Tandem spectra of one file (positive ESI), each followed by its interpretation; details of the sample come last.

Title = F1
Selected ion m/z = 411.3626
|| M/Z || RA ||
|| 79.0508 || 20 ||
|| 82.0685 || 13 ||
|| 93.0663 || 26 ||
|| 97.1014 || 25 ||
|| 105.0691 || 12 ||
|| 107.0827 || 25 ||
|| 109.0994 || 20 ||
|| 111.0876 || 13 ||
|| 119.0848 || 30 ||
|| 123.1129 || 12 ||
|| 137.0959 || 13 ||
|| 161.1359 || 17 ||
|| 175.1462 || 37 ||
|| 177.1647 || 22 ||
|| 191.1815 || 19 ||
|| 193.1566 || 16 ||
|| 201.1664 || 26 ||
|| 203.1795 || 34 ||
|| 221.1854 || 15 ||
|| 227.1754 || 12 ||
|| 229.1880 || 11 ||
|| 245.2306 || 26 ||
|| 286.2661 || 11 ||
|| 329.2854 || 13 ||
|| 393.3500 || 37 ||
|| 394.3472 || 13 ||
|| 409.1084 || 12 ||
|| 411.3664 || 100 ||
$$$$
Mass differences fit H2O to 393.3500. Fragments with one fitting formula: 119.0848 C9H11+, 105.0691 C8H9+, 97.1014 C7H13+. No confident formula. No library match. Observed at 6.6 min.

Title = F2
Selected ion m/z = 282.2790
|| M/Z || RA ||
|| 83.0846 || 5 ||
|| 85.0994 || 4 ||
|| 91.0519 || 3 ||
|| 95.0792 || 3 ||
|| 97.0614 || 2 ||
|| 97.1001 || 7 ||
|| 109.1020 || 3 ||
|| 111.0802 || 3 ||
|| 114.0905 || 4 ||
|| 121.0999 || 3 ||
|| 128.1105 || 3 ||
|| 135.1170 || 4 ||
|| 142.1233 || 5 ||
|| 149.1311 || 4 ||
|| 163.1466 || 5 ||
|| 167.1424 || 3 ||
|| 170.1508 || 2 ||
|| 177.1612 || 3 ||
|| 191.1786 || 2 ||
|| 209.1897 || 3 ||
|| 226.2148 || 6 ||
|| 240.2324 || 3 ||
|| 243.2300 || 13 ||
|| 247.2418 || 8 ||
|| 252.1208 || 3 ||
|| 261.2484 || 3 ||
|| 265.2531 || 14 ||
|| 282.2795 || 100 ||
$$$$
A weak lead: FA 18:1 amide, C18H35NO, [M+H]+. Observed at 6.4 min.

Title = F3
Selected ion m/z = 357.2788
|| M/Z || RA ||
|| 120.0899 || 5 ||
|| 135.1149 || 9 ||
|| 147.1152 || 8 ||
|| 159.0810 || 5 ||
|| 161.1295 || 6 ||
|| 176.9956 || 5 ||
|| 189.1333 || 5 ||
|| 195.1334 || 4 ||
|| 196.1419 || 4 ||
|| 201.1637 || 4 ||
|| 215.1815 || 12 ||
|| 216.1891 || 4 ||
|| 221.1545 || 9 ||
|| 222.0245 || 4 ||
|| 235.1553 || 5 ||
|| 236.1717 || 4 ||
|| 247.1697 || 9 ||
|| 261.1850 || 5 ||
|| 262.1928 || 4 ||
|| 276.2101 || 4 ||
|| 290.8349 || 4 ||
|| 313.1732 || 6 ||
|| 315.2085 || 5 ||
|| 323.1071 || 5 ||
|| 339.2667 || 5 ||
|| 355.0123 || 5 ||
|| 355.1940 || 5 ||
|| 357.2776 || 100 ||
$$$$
Ion formula probably C24H37O2+. Observed at 6.7 min.

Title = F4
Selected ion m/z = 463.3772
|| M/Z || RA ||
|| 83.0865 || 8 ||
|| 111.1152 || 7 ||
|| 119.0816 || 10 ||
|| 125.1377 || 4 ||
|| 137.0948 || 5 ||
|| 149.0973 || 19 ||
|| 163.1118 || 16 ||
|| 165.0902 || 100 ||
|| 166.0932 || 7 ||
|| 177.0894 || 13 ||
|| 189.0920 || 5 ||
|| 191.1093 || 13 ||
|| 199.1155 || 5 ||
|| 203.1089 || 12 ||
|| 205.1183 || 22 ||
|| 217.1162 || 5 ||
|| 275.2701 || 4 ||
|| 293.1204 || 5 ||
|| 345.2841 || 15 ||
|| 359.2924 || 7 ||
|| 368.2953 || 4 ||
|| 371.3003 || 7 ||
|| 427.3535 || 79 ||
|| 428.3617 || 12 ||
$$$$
C29H51O4+; most likely C29H50O4 as [M+H]+. No structure assigned. A better scan would help confirm this. Observed at 6.7 min.
Peaks:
  428.3617: C29H48O2+•
  427.3535: C29H47O2+ loss of 2 H2O
  359.2924: C24H39O2+
  177.0894: C11H13O2+
  165.0902: C10H13O2+
  163.1118: C11H15O+
  137.0948: C9H13O+

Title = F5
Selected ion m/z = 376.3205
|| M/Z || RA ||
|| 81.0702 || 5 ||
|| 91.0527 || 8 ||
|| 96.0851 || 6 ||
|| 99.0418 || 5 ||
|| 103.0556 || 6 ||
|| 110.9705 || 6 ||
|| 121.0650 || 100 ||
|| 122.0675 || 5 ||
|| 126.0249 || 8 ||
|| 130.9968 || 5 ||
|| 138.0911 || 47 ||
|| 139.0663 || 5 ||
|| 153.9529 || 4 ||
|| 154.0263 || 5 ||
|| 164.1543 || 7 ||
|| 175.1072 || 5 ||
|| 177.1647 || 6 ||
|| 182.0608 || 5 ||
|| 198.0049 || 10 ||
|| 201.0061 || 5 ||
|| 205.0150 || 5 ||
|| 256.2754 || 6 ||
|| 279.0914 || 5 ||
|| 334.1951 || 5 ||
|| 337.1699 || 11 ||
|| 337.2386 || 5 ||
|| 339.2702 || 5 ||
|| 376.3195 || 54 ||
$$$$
[M+H]+ of C24H41NO2; a weak lead is N-[2-(4-hydroxyphenyl)ethyl]hexadecanamide, CCCCCCCCCCCCCCCC(=O)NCCc1ccc(O)cc1 or something close to it. Observed at 6.6 min.
Ranked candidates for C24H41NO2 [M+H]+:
  N-[2-(4-hydroxyphenyl)ethyl]hexadecanamide, CCCCCCCCCCCCCCCC(=O)NCCc1ccc(O)cc1, p=8%
  CCCCCCCCCCCCCCCC(=O)NCCc1cccc(O)c1 (in silico), p=3%
  other, p=89%
Peaks:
  376.3195: C24H42NO2+ (precursor)
  138.0911: C8H12NO+
  121.0650: C8H9O+
  81.0702: C6H9+

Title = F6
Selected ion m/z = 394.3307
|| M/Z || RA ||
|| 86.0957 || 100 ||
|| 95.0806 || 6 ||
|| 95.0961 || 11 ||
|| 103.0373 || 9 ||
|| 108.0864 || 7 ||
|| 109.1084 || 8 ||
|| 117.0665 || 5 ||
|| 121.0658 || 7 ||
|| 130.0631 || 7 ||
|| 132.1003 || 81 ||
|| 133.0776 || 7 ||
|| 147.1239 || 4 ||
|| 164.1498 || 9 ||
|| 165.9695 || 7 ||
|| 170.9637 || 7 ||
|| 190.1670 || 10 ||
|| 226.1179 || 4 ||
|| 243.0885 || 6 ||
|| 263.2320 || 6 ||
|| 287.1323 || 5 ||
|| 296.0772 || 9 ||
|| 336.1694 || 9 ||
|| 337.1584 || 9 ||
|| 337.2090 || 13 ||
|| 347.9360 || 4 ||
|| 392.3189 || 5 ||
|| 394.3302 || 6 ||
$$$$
Likely the lipid FA 18:2 amide of leucine (C24H43NO3, [M+H]+). Some main peaks are unassigned, so the spectrum may be mixed. Observed at 6.5 min.

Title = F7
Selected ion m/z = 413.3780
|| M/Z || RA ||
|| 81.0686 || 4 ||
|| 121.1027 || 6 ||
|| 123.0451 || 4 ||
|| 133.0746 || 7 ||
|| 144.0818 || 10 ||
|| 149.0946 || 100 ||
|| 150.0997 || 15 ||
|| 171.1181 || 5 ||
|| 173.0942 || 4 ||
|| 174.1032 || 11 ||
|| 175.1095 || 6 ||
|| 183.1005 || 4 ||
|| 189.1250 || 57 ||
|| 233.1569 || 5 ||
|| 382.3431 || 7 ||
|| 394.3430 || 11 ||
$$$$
Ion formula probably C29H49O+. Class: Prenol lipids. Observed at 6.4 min.
Peaks:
  174.1032: C12H14O+•
  149.0946: C10H13O+
  81.0686: C6H9+

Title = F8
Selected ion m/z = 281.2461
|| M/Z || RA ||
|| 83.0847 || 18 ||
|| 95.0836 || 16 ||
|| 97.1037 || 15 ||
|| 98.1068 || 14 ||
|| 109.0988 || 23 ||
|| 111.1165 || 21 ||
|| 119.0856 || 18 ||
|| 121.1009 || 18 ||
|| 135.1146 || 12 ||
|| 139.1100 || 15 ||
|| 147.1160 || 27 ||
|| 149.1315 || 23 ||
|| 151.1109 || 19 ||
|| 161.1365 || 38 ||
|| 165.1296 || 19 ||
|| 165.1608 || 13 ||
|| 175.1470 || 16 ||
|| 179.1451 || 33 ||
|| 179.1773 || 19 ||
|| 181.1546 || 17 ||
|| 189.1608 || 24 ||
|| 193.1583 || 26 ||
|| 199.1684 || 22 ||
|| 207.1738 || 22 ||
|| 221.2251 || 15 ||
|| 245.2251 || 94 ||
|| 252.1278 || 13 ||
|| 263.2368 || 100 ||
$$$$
Likely the lipid FA 18:2 (C18H32O2, [M+H]+). Observed at 6.6 min.
Peaks:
  263.2368: C18H31O+ loss of H2O
  245.2251: C18H29+ loss of 2 H2O
  221.2251: C16H29+ loss of C2H4O2
  207.1738: C14H23O+ loss of C4H10O
  199.1684: C12H23O2+ loss of C6H10
  193.1583: C13H21O+ loss of C5H12O
  151.1109: C10H15O+
  149.1315: C11H17+
  147.1160: C11H15+
  121.1009: C9H13+
  119.0856: C9H11+
  111.1165: C8H15+
  83.0847: C6H11+

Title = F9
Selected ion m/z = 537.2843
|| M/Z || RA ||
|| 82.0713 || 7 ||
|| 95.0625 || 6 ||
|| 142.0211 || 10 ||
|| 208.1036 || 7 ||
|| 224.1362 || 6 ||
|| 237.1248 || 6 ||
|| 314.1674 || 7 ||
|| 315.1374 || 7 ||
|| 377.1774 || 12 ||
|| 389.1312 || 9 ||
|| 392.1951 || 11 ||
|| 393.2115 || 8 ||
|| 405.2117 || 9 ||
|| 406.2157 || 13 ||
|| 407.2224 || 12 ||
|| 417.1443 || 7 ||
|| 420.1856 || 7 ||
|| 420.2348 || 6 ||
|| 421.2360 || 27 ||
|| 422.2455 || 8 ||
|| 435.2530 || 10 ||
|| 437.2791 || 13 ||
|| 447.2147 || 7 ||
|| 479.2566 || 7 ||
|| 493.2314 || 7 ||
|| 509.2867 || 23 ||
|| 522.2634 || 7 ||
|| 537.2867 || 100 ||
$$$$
Ion formula probably C33H37N4O3+. A better scan would help confirm this. Observed at 6.4 min.
Peaks:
  537.2867: C33H37N4O3+ (precursor)
  522.2634: C32H34N4O3+•
  509.2867: C32H37N4O2+ loss of CO
  493.2314: C31H31N3O3+•
  447.2147: C29H27N4O+ loss of C4H10O2
  435.2530: C29H31N4+
  422.2455: C30H32NO+
  421.2360: C28H29N4+
  407.2224: C27H27N4+
  406.2157: C29H28NO+
  392.1951: C23H26N3O3+
  315.1374: C22H19O2+
  314.1674: C23H22O+•
  237.1248: C15H15N3+•

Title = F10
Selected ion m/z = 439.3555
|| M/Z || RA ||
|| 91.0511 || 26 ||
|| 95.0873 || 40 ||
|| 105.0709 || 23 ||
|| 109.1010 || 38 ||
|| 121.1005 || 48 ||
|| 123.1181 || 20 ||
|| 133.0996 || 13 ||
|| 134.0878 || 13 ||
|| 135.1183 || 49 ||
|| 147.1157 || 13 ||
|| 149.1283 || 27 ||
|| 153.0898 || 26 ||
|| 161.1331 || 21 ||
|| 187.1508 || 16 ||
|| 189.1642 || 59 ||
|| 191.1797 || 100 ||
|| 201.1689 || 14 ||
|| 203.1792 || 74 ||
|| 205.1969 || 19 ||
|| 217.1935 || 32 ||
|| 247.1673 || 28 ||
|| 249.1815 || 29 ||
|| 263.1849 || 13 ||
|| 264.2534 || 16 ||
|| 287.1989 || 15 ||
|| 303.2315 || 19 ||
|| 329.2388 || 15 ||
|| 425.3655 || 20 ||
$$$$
Fragments with one fitting formula: 147.1157 C11H15+, 121.1005 C9H13+, 109.1010 C8H13+. No confident formula. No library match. Observed at 6.3 min.

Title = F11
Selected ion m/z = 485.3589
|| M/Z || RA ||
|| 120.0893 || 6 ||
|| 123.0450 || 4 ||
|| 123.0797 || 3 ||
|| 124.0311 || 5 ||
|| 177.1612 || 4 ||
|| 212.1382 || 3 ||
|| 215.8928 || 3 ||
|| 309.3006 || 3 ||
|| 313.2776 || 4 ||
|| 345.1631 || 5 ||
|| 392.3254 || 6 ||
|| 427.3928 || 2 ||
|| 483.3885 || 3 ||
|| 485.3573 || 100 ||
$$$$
Ion formula probably C29H50NaO4+. A better scan would help confirm this. Observed at 6.8 min.

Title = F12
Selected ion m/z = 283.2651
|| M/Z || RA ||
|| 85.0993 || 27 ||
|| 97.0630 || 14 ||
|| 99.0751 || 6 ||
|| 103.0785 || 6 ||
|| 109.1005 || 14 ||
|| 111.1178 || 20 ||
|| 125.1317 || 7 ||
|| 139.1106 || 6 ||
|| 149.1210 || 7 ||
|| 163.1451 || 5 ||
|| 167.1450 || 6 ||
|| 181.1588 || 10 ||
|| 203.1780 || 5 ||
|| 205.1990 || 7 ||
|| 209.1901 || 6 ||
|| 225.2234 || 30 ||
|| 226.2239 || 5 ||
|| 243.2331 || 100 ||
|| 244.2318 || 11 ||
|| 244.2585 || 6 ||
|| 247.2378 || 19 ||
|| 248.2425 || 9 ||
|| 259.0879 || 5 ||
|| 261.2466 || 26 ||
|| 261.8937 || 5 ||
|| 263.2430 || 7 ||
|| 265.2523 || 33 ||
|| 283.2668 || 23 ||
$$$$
No confident formula. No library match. Observed at 6.5 min.

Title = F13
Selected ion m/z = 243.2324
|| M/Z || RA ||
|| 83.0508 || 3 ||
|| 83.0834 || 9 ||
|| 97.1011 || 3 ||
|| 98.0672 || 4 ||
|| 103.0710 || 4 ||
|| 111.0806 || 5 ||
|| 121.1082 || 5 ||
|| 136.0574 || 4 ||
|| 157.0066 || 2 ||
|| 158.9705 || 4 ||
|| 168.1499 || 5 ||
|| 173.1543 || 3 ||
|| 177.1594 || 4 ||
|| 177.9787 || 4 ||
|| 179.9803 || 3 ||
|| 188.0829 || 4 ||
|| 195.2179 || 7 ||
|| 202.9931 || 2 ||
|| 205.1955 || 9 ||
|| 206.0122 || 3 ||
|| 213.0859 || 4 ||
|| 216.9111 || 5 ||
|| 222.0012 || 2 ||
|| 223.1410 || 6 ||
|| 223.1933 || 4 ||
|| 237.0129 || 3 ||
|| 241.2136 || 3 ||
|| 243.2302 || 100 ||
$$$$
Ion formula probably C15H31O2+. Observed at 6.4 min.

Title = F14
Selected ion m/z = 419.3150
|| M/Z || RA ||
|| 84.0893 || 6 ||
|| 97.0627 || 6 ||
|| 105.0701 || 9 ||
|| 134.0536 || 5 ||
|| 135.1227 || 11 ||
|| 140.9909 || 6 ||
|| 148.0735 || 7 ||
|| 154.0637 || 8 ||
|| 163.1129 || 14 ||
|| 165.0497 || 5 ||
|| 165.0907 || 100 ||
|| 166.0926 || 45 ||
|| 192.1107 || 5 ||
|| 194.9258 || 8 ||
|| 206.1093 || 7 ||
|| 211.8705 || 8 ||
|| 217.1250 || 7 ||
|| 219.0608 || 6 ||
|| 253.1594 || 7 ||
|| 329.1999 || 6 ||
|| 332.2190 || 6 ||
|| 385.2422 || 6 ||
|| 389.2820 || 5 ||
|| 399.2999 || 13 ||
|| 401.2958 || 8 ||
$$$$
C26H43O4+; most likely C26H42O4 as [M+H]+. No structure assigned. Observed at 6.3 min.
Ranked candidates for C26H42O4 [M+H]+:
  11'-Carboxy-alpha-chromanol, Cc1c(C)c2c(c(C)c1O)CCC(C)(CCCC(C)CCCC(C)CCC(=O)O)O2, p=39%
  other, p=61%
Peaks:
  165.0907: C10H13O2+
  105.0701: C8H9+

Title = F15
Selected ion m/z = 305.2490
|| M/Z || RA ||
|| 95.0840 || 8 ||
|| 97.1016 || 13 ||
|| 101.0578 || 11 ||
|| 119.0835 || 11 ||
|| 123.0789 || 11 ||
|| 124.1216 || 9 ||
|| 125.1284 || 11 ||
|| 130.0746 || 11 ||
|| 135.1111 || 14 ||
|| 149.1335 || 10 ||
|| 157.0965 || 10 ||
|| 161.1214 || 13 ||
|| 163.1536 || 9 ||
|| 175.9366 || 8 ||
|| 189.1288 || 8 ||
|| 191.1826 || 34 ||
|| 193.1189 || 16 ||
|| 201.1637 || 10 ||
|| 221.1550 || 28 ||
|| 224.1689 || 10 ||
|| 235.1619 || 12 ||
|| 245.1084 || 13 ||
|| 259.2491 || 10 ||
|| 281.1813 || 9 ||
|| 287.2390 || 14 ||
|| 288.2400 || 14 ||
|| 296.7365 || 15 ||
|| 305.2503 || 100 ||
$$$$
Mass differences fit H2O to 287.2390. Fragments with one fitting formula: 97.1016 C7H13+. No confident formula. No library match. Observed at 6.4 min.

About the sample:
Sample origin: Homo sapiens
Instrument: maXis
Sample: material: feces; clinical group: healthy; method: reverse phase C18, ESI positive, maXis II; extract: methanol-water (1:1)
Project: twin study
Repository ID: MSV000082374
